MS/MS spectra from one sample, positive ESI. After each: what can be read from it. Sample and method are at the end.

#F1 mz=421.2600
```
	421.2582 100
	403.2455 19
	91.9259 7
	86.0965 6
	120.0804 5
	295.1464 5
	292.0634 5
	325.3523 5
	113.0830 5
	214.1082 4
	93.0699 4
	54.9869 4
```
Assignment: Fragments with one fitting formula: 120.0804 C8H10N+, 93.0699 C7H9+, 86.0965 C5H12N+. Commonly read as 120.0804 (phenylalanine immonium), 86.0965 (leucine or isoleucine immonium), though other structures fit. No formula scored well. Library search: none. RT 4.3 min.

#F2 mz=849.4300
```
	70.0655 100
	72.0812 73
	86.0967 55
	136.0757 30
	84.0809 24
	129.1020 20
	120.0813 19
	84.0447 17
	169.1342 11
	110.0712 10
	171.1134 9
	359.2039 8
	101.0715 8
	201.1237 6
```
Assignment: Fragments with one fitting formula: 169.1342 C9H17N2O+, 120.0813 C8H10N+, 110.0712 C5H8N3+, 101.0715 C4H9N2O+, 86.0967 C5H12N+, 84.0809 C5H10N+, 84.0447 C4H6NO+, 72.0812 C4H10N+, 70.0655 C4H8N+. Commonly read as 120.0813 (phenylalanine immonium), 86.0967 (leucine or isoleucine immonium), 84.0809 (lysine or pipecolate immonium), though other structures fit. No formula scored well. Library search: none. RT 3.3 min.

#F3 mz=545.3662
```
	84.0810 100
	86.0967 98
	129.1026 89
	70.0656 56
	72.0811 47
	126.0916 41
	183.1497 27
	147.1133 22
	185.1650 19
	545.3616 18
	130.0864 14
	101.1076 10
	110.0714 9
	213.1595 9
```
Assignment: Ion C25H49N6O7+, likely [M+H]+ of C25H48N6O7; structure open. (p = 0.79). RT 0.5 min.
Possible structures for C25H48N6O7 [M+H]+ (probability): CCC(C)C(NC(=O)C(NC(=O)C(NC(=O)C(N)CCCCN)C(C)C)C(C)C)C(=O)NC(CO)C(=O)O (in silico) (0.09); CC(C)CC(NC(=O)C(NC(=O)C(NC(=O)C(N)CCCCN)C(C)C)C(C)C)C(=O)NC(CO)C(=O)O (in silico) (0.03); not listed (0.88)
Annotated peaks: 70.0656 C4H8N+; 72.0811 C4H10N+; 84.0810 C5H10N+; 86.0967 C5H12N+; 101.1076 C5H13N2+; 110.0714 C5H8N3+; 126.0916 C7H12NO+; 129.1026 C6H13N2O+; 130.0864 C6H12NO2+; 147.1133 C6H15N2O2+; 183.1497 C10H19N2O+; 185.1650 C10H21N2O+; 213.1595 C11H21N2O2+; 545.3616 C25H49N6O7+ precursor

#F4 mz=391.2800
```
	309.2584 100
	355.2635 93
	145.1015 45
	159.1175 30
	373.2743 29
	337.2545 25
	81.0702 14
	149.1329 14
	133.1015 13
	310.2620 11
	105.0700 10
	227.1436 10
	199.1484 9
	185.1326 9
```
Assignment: Fragments with one fitting formula: 159.1175 C12H15+, 149.1329 C11H17+, 145.1015 C11H13+, 133.1015 C10H13+, 105.0700 C8H9+, 81.0702 C6H9+. No formula scored well. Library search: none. RT 5.3 min.

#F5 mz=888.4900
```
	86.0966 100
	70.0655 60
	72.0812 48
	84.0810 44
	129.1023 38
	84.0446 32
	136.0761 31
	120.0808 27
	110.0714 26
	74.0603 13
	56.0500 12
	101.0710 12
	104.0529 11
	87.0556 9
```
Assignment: Fragments with one fitting formula: 136.0761 C8H10NO+, 129.1023 C6H13N2O+, 120.0808 C8H10N+, 110.0714 C5H8N3+, 101.0710 C4H9N2O+, 87.0556 C3H7N2O+, 86.0966 C5H12N+, 84.0810 C5H10N+, 84.0446 C4H6NO+, 74.0603 C3H8NO+, 72.0812 C4H10N+, 70.0655 C4H8N+, 56.0500 C3H6N+. Commonly read as 136.0761 (tyrosine immonium), 120.0808 (phenylalanine immonium), 110.0714 (histidine immonium), though other structures fit. No formula scored well. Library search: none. RT 4.6 min.

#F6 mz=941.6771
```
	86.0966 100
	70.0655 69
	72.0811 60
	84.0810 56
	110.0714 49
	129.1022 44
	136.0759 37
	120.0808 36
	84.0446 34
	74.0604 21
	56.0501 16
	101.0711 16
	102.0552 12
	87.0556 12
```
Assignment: Fragments with one fitting formula: 136.0759 C8H10NO+, 120.0808 C8H10N+, 110.0714 C5H8N3+, 102.0552 C4H8NO2+, 101.0711 C4H9N2O+, 87.0556 C3H7N2O+, 86.0966 C5H12N+, 84.0810 C5H10N+, 84.0446 C4H6NO+, 74.0604 C3H8NO+, 72.0811 C4H10N+, 70.0655 C4H8N+, 56.0501 C3H6N+. Commonly read as 136.0759 (tyrosine immonium), 120.0808 (phenylalanine immonium), 110.0714 (histidine immonium), though other structures fit. No formula scored well. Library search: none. RT 4.3 min.

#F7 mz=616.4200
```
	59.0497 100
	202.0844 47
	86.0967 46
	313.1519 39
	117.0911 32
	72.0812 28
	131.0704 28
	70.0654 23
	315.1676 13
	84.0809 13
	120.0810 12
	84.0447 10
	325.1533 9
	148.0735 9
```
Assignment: Fragments with one fitting formula: 131.0704 C6H11O3+, 120.0810 C8H10N+, 117.0911 C6H13O2+, 86.0967 C5H12N+, 84.0809 C5H10N+, 84.0447 C4H6NO+, 72.0812 C4H10N+, 70.0654 C4H8N+, 59.0497 C3H7O+. Commonly read as 86.0967 (leucine or isoleucine immonium), 70.0654 (proline immonium), though other structures fit. Ranked ion formulas (unconfirmed): C36H58NO7+ (score 0.49, explains 95%). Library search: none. RT 5.1 min.

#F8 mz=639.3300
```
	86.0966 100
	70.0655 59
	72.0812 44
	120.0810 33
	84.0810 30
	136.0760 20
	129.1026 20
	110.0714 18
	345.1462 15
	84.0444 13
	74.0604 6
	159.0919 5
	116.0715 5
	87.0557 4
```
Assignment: Fragments with one fitting formula: 136.0760 C8H10NO+, 129.1026 C6H13N2O+, 120.0810 C8H10N+, 110.0714 C5H8N3+, 86.0966 C5H12N+, 84.0810 C5H10N+, 84.0444 C4H6NO+, 74.0604 C3H8NO+, 72.0812 C4H10N+, 70.0655 C4H8N+. Commonly read as 136.0760 (tyrosine immonium), 120.0810 (phenylalanine immonium), 110.0714 (histidine immonium), though other structures fit. No formula scored well. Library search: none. RT 3.8 min.

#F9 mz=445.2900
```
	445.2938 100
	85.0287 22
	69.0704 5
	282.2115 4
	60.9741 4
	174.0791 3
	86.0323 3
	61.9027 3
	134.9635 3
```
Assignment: Ion formula probably C25H42NaO5+. Another ion of the same compound would help confirm this. (p = 0.54). RT 5.2 min.
Annotated peaks: 69.0704 C5H9+; 85.0287 C4H5O2+; 445.2938 C25H42NaO5+ precursor

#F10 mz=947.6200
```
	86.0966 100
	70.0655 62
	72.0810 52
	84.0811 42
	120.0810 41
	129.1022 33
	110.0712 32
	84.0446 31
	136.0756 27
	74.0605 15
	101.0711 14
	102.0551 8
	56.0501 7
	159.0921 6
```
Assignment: Fragments with one fitting formula: 159.0921 C10H11N2+, 120.0810 C8H10N+, 110.0712 C5H8N3+, 102.0551 C4H8NO2+, 101.0711 C4H9N2O+, 86.0966 C5H12N+, 84.0811 C5H10N+, 84.0446 C4H6NO+, 74.0605 C3H8NO+, 72.0810 C4H10N+, 70.0655 C4H8N+, 56.0501 C3H6N+. Commonly read as 120.0810 (phenylalanine immonium), 110.0712 (histidine immonium), 86.0966 (leucine or isoleucine immonium), though other structures fit. No formula scored well. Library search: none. RT 5.1 min.

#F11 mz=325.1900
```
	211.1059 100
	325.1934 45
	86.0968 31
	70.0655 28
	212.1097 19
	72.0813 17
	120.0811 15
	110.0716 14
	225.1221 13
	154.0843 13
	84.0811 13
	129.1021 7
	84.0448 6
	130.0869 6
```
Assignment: Fragments with one fitting formula: 130.0869 C6H12NO2+, 120.0811 C8H10N+, 86.0968 C5H12N+, 84.0811 C5H10N+, 84.0448 C4H6NO+, 72.0813 C4H10N+, 70.0655 C4H8N+. Commonly read as 120.0811 (phenylalanine immonium), 86.0968 (leucine or isoleucine immonium), 70.0655 (proline immonium), though other structures fit. No formula scored well. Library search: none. RT 2.1 min.

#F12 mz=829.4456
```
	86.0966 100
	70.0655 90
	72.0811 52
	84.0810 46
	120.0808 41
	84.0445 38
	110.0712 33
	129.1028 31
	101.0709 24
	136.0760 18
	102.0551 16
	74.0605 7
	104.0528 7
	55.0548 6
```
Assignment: Fragments with one fitting formula: 136.0760 C8H10NO+, 129.1028 C6H13N2O+, 120.0808 C8H10N+, 110.0712 C5H8N3+, 102.0551 C4H8NO2+, 101.0709 C4H9N2O+, 86.0966 C5H12N+, 84.0810 C5H10N+, 84.0445 C4H6NO+, 74.0605 C3H8NO+, 72.0811 C4H10N+, 70.0655 C4H8N+, 55.0548 C4H7+. Commonly read as 136.0760 (tyrosine immonium), 120.0808 (phenylalanine immonium), 110.0712 (histidine immonium), though other structures fit. No formula scored well. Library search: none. RT 4.0 min.

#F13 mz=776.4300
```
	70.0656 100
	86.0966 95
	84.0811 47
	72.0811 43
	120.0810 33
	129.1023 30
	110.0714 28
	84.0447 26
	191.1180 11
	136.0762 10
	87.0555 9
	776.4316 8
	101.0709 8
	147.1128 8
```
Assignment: Fragments with one fitting formula: 147.1128 C6H15N2O2+, 136.0762 C8H10NO+, 120.0810 C8H10N+, 110.0714 C5H8N3+, 101.0709 C4H9N2O+, 87.0555 C3H7N2O+, 86.0966 C5H12N+, 84.0811 C5H10N+, 84.0447 C4H6NO+, 72.0811 C4H10N+, 70.0656 C4H8N+. Commonly read as 120.0810 (phenylalanine immonium), 110.0714 (histidine immonium), 86.0966 (leucine or isoleucine immonium), though other structures fit. No formula scored well. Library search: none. RT 3.0 min.

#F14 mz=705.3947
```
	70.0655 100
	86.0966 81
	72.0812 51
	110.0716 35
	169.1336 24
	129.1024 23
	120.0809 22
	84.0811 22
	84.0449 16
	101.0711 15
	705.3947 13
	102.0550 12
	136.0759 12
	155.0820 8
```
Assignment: Fragments with one fitting formula: 155.0820 C7H11N2O2+, 136.0759 C8H10NO+, 129.1024 C6H13N2O+, 120.0809 C8H10N+, 110.0716 C5H8N3+, 102.0550 C4H8NO2+, 101.0711 C4H9N2O+, 86.0966 C5H12N+, 84.0811 C5H10N+, 84.0449 C4H6NO+, 72.0812 C4H10N+, 70.0655 C4H8N+. Commonly read as 120.0809 (phenylalanine immonium), 110.0716 (histidine immonium), 86.0966 (leucine or isoleucine immonium), though other structures fit. No formula scored well. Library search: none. RT 3.0 min.

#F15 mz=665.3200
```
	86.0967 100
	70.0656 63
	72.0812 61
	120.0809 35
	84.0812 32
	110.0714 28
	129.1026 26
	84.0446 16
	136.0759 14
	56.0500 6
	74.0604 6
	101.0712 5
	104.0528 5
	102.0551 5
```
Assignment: Fragments with one fitting formula: 136.0759 C8H10NO+, 129.1026 C6H13N2O+, 120.0809 C8H10N+, 110.0714 C5H8N3+, 101.0712 C4H9N2O+, 86.0967 C5H12N+, 84.0812 C5H10N+, 84.0446 C4H6NO+, 74.0604 C3H8NO+, 72.0812 C4H10N+, 70.0656 C4H8N+, 56.0500 C3H6N+. Commonly read as 120.0809 (phenylalanine immonium), 110.0714 (histidine immonium), 86.0967 (leucine or isoleucine immonium), though other structures fit. No formula scored well. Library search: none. RT 3.8 min.

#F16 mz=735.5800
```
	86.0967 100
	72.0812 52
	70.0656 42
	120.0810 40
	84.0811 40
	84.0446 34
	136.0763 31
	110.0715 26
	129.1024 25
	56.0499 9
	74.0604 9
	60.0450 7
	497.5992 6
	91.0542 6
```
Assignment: Fragments with one fitting formula: 136.0763 C8H10NO+, 129.1024 C6H13N2O+, 120.0810 C8H10N+, 110.0715 C5H8N3+, 91.0542 C7H7+, 86.0967 C5H12N+, 84.0811 C5H10N+, 84.0446 C4H6NO+, 74.0604 C3H8NO+, 72.0812 C4H10N+, 70.0656 C4H8N+, 60.0450 C2H6NO+, 56.0499 C3H6N+. Commonly read as 136.0763 (tyrosine immonium), 120.0810 (phenylalanine immonium), 110.0715 (histidine immonium), though other structures fit. No formula scored well. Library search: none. RT 5.3 min.

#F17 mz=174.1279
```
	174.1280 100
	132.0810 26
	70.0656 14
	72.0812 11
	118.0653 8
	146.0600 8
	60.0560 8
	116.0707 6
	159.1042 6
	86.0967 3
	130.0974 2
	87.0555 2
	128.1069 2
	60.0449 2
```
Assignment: Ion C12H16N+, likely [M+H]+ of C12H15N; structure open. (p = 0.79). RT 1.2 min.
Possible structures for C12H15N [M+H]+ (probability): 2,2,4-Trimethyl-1,2-dihydroquinoline, CC1=CC(C)(C)Nc2ccccc21 (0.18); not listed (0.82)
Annotated peaks: 70.0656 C4H8N+ (C8H8 lost); 72.0812 C4H10N+ (C8H6 lost); 86.0967 C5H12N+ (C7H4 lost); 118.0653 C8H8N+ (C4H8 lost); 132.0810 C9H10N+ (C3H6 lost); 159.1042 C11H13N+•; 174.1280 C12H16N+ precursor

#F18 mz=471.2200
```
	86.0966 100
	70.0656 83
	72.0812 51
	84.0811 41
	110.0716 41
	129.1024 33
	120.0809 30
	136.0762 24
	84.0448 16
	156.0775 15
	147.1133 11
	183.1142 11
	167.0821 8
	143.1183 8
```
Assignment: Ion formula probably C17H32N6NaO8+. Another ion of the same compound would help confirm this. (p = 0.64). RT 2.2 min.
Annotated peaks: 70.0656 C4H8N+; 72.0812 C4H10N+; 84.0448 C4H6NO+; 84.0811 C5H10N+; 86.0966 C5H12N+; 110.0716 C5H8N3+; 120.0809 C8H10N+; 129.1024 C6H13N2O+; 136.0762 C8H10NO+; 143.1183 C7H15N2O+; 147.1133 C6H15N2O2+; 156.0775 C6H10N3O2+; 167.0821 C8H11N2O2+

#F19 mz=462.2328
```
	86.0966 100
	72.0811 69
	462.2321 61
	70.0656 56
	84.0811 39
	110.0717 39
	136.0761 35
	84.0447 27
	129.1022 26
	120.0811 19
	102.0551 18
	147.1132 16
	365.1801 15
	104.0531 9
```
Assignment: Fragments with one fitting formula: 147.1132 C6H15N2O2+, 136.0761 C8H10NO+, 120.0811 C8H10N+, 102.0551 C4H8NO2+, 86.0966 C5H12N+, 84.0811 C5H10N+, 84.0447 C4H6NO+, 72.0811 C4H10N+, 70.0656 C4H8N+. Commonly read as 136.0761 (tyrosine immonium), 120.0811 (phenylalanine immonium), 86.0966 (leucine or isoleucine immonium), though other structures fit. No formula scored well. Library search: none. RT 2.3 min.

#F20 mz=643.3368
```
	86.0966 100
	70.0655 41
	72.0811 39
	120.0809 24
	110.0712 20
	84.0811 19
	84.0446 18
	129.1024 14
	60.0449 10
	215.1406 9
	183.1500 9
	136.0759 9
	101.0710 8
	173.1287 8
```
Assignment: Fragments with one fitting formula: 173.1287 C8H17N2O2+, 136.0759 C8H10NO+, 129.1024 C6H13N2O+, 120.0809 C8H10N+, 110.0712 C5H8N3+, 101.0710 C4H9N2O+, 86.0966 C5H12N+, 84.0811 C5H10N+, 84.0446 C4H6NO+, 72.0811 C4H10N+, 70.0655 C4H8N+, 60.0449 C2H6NO+. Commonly read as 120.0809 (phenylalanine immonium), 110.0712 (histidine immonium), 86.0966 (leucine or isoleucine immonium), though other structures fit. No formula scored well. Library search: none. RT 3.5 min.

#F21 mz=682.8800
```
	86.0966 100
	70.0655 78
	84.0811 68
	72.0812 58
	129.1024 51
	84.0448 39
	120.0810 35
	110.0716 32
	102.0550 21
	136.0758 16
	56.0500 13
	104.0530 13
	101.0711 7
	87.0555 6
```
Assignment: Fragments with one fitting formula: 136.0758 C8H10NO+, 129.1024 C6H13N2O+, 120.0810 C8H10N+, 102.0550 C4H8NO2+, 101.0711 C4H9N2O+, 87.0555 C3H7N2O+, 86.0966 C5H12N+, 84.0811 C5H10N+, 84.0448 C4H6NO+, 72.0812 C4H10N+, 70.0655 C4H8N+, 56.0500 C3H6N+. Commonly read as 136.0758 (tyrosine immonium), 120.0810 (phenylalanine immonium), 86.0966 (leucine or isoleucine immonium), though other structures fit. No formula scored well. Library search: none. RT 4.1 min.

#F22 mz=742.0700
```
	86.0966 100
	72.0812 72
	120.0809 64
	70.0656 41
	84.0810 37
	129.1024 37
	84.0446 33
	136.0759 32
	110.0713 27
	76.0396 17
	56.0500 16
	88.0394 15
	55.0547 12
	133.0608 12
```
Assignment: Fragments with one fitting formula: 136.0759 C8H10NO+, 129.1024 C6H13N2O+, 120.0809 C8H10N+, 110.0713 C5H8N3+, 88.0394 C3H6NO2+, 86.0966 C5H12N+, 84.0810 C5H10N+, 84.0446 C4H6NO+, 76.0396 C2H6NO2+, 72.0812 C4H10N+, 70.0656 C4H8N+, 56.0500 C3H6N+, 55.0547 C4H7+. Commonly read as 136.0759 (tyrosine immonium), 120.0809 (phenylalanine immonium), 110.0713 (histidine immonium), though other structures fit. No formula scored well. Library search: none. RT 5.1 min.

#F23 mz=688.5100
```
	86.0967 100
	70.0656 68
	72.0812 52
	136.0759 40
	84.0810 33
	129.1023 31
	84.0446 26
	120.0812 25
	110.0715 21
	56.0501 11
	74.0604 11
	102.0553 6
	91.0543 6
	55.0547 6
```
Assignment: Fragments with one fitting formula: 136.0759 C8H10NO+, 129.1023 C6H13N2O+, 120.0812 C8H10N+, 110.0715 C5H8N3+, 102.0553 C4H8NO2+, 91.0543 C7H7+, 86.0967 C5H12N+, 84.0810 C5H10N+, 84.0446 C4H6NO+, 74.0604 C3H8NO+, 72.0812 C4H10N+, 70.0656 C4H8N+, 56.0501 C3H6N+, 55.0547 C4H7+. Commonly read as 136.0759 (tyrosine immonium), 120.0812 (phenylalanine immonium), 110.0715 (histidine immonium), though other structures fit. No formula scored well. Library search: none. RT 4.9 min.

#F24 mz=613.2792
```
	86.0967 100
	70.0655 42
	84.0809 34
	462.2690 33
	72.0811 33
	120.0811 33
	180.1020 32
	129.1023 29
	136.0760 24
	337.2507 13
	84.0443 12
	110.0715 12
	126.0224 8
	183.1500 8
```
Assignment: Ion formula probably C26H49N2O10S2+. A better scan would help confirm this. (p = 0.70). RT 4.1 min.
Possible structures for C26H45NO10S2 [M+NH4]+ (probability): 3-Sulfocholyltaurine, CC(CCC(=O)NCCS(=O)(=O)O)C1CCC2C3C(O)CC4CC(OS(=O)(=O)O)CCC4(C)C3CC(O)C12C (0.24); not listed (0.76)
Annotated peaks: 70.0655 C4H8N+; 72.0811 C4H10N+; 84.0443 C4H6NO+; 84.0809 C5H10N+; 86.0967 C5H12N+; 120.0811 C8H10N+; 126.0224 C2H8NO3S+; 129.1023 C6H13N2O+; 136.0760 C8H10NO+; 180.1020 C10H14NO2+; 183.1500 C10H19N2O+; 337.2507 C19H33N2O3+; 462.2690 C22H40NO9+ (C4H9NOS2 lost)

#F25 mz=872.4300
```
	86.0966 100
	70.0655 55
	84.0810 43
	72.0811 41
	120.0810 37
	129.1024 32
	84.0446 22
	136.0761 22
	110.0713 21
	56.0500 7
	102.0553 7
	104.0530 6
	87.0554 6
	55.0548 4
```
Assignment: Fragments with one fitting formula: 136.0761 C8H10NO+, 129.1024 C6H13N2O+, 120.0810 C8H10N+, 110.0713 C5H8N3+, 102.0553 C4H8NO2+, 87.0554 C3H7N2O+, 86.0966 C5H12N+, 84.0810 C5H10N+, 84.0446 C4H6NO+, 72.0811 C4H10N+, 70.0655 C4H8N+, 56.0500 C3H6N+. Commonly read as 136.0761 (tyrosine immonium), 120.0810 (phenylalanine immonium), 110.0713 (histidine immonium), though other structures fit. No formula scored well. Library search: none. RT 4.2 min.

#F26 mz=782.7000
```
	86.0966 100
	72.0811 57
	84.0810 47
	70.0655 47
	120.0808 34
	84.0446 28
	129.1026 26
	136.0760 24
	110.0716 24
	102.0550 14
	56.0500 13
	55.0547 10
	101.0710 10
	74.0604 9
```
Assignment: Fragments with one fitting formula: 136.0760 C8H10NO+, 129.1026 C6H13N2O+, 120.0808 C8H10N+, 102.0550 C4H8NO2+, 101.0710 C4H9N2O+, 86.0966 C5H12N+, 84.0810 C5H10N+, 84.0446 C4H6NO+, 74.0604 C3H8NO+, 72.0811 C4H10N+, 70.0655 C4H8N+, 56.0500 C3H6N+, 55.0547 C4H7+. Commonly read as 136.0760 (tyrosine immonium), 120.0808 (phenylalanine immonium), 86.0966 (leucine or isoleucine immonium), though other structures fit. No formula scored well. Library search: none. RT 4.9 min.

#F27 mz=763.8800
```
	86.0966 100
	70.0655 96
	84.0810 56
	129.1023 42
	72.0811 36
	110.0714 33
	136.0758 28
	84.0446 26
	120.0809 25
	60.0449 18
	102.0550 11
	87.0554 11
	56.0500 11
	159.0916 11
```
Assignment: Fragments with one fitting formula: 159.0916 C10H11N2+, 136.0758 C8H10NO+, 120.0809 C8H10N+, 110.0714 C5H8N3+, 102.0550 C4H8NO2+, 87.0554 C3H7N2O+, 86.0966 C5H12N+, 84.0810 C5H10N+, 84.0446 C4H6NO+, 72.0811 C4H10N+, 70.0655 C4H8N+, 60.0449 C2H6NO+, 56.0500 C3H6N+. Commonly read as 136.0758 (tyrosine immonium), 120.0809 (phenylalanine immonium), 110.0714 (histidine immonium), though other structures fit. No formula scored well. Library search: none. RT 4.5 min.

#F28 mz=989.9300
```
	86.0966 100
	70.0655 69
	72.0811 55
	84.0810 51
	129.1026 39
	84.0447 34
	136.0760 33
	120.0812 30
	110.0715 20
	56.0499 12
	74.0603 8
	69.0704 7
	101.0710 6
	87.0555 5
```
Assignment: Fragments with one fitting formula: 136.0760 C8H10NO+, 129.1026 C6H13N2O+, 120.0812 C8H10N+, 110.0715 C5H8N3+, 101.0710 C4H9N2O+, 87.0555 C3H7N2O+, 86.0966 C5H12N+, 84.0810 C5H10N+, 84.0447 C4H6NO+, 74.0603 C3H8NO+, 72.0811 C4H10N+, 70.0655 C4H8N+, 69.0704 C5H9+, 56.0499 C3H6N+. Commonly read as 136.0760 (tyrosine immonium), 120.0812 (phenylalanine immonium), 110.0715 (histidine immonium), though other structures fit. No formula scored well. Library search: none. RT 4.4 min.

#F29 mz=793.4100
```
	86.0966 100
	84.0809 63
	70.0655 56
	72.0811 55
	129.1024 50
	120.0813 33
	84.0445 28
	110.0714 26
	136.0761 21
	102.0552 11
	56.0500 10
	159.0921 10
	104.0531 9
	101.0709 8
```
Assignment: Fragments with one fitting formula: 159.0921 C10H11N2+, 136.0761 C8H10NO+, 129.1024 C6H13N2O+, 120.0813 C8H10N+, 110.0714 C5H8N3+, 102.0552 C4H8NO2+, 101.0709 C4H9N2O+, 86.0966 C5H12N+, 84.0809 C5H10N+, 84.0445 C4H6NO+, 72.0811 C4H10N+, 70.0655 C4H8N+, 56.0500 C3H6N+. Commonly read as 136.0761 (tyrosine immonium), 120.0813 (phenylalanine immonium), 110.0714 (histidine immonium), though other structures fit. No formula scored well. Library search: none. RT 4.4 min.

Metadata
Organism or sample type: Mus musculus
Instrument: Q Exactive
Preparation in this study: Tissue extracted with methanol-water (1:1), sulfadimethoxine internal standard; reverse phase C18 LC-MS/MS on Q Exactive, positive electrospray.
This injection: extract: methanol-water (1:1); material: caecum; method: reverse phase C18, positive ESI, Q Exactive
Title: ABX 3D Mouse Plates 1-16
